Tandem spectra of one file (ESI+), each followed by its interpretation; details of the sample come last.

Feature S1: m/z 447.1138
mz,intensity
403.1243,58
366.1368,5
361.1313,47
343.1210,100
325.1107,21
Losses from the precursor: CO2 to 403.1243. Formula candidates: C22H24ClN2O4S+ 0.17. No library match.

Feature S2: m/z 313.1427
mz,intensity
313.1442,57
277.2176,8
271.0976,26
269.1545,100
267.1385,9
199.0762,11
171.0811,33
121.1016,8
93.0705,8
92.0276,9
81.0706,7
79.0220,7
Main product ions: 269.1545 C18H21O2+, 171.0811 C12H11O+. Ion C19H21O4+, likely [M+H]+ of C19H20O4; structure open.
Candidates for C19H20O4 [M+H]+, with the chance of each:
  CC1COc2c1c(=O)oc(=O)c1c3c(ccc21)C(C)(C)CCC3, p=27%
  something else, p=73%

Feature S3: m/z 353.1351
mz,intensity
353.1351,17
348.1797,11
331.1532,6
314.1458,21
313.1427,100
Ion C19H22NaO5+, likely [M+Na]+ of C19H22O5; structure open. This ion alone may not settle the call.

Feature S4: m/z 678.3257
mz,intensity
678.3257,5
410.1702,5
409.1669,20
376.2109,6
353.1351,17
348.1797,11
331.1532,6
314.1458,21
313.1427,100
Ion C38H48NO10+, likely [2M+NH4]+ of C19H22O5; structure open. This ion alone may not settle the call.

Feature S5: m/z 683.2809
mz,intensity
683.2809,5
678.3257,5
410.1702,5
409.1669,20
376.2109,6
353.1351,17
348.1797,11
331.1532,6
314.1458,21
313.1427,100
Ion C38H44NaO10+, likely [2M+Na]+ of C19H22O5; structure open. This ion alone may not settle the call.

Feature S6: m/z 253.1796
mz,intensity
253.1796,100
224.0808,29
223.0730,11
Ion formula C15H25O3+; adduct and structure open. This scan alone may not settle the call.

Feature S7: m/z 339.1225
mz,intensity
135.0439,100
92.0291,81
Ion formula C20H19O5+; adduct and structure open. This scan alone may not settle the call.
Candidates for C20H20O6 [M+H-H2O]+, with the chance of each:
  Pluviatilol, COc1cc(C2OCC3C(c4ccc5c(c4)OCO5)OCC23)ccc1O, p=20%
  Cubebin, OC1OCC(Cc2ccc3c(c2)OCO3)C1Cc1ccc2c(c1)OCO2, p=17%
  dihydrosesamin, OCC1C(Cc2ccc3c(c2)OCO3)COC1c1ccc2c(c1)OCO2, p=4%
  COc1cc(C=CCO)cc2c1OC(c1ccc3c(c1)OCO3)C2CO (in silico), p=4%
  something else, p=55%

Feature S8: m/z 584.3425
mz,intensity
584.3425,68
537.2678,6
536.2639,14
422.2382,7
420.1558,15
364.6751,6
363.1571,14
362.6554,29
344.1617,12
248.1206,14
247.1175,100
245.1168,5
Tentative composition C30H50NO10+. This scan alone may not settle the call.
Candidates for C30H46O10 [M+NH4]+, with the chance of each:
  C=C1C2CCC3C4(C)CC(OC5OC(CO)C(O)C(O)C5OC(=O)CC(C)C)CC(C(=O)O)C4CCC3(C2)C1O, p=26%
  C=C1C2CCC3C4(C)CC(OC5OC(COC(=O)CC(C)C)C(O)C(O)C5O)CC(C(=O)O)C4CCC3(C2)C1O, p=9%
  something else, p=65%

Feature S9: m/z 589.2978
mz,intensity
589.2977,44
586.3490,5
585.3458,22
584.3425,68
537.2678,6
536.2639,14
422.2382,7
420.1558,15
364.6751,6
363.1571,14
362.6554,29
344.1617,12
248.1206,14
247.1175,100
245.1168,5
Tentative composition C30H46NaO10+. This ion alone may not settle the call.

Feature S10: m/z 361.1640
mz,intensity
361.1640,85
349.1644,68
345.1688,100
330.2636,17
Ion formula C20H25O6+; adduct and structure open.

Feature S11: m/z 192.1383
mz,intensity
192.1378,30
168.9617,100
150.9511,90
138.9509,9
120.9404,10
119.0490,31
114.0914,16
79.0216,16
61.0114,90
Losses from the precursor: C6H6 to 114.0914. Tentative composition C12H18NO+. The call may need more than this one scan. Much of the strong signal is not assigned to this ion.

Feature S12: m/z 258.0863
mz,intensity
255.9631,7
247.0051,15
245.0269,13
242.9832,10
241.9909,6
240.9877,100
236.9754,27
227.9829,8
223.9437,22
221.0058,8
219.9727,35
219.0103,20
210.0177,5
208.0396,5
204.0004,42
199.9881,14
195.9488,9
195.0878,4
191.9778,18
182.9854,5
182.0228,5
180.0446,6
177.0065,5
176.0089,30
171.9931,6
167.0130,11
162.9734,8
Tentative composition C8H13ClN7O+. Much of the strong signal is not assigned to this ion.

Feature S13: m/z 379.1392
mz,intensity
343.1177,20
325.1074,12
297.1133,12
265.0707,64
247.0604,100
Losses from the precursor: 2 H2O to 343.1177, 3 H2O to 325.1074. No formula scored well. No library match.

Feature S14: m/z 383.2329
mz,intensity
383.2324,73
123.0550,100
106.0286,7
Ion formula C23H31N2O3+; adduct and structure open.

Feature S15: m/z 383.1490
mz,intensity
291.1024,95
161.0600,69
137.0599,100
Fragment formulas: 291.1024 C19H15O3+, 137.0599 C8H9O2+. Ion formula C22H23O6+; adduct and structure open.
Candidates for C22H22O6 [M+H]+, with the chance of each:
  COc1ccc(CC=CC(=O)CC(=O)C=Cc2ccc(O)c(OC)c2)cc1O, p=14%
  something else, p=86%

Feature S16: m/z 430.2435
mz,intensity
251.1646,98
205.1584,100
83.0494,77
Fragments: 251.1646 C15H23O3+, 205.1584 C14H21O+. Tentative composition C21H36NO8+.
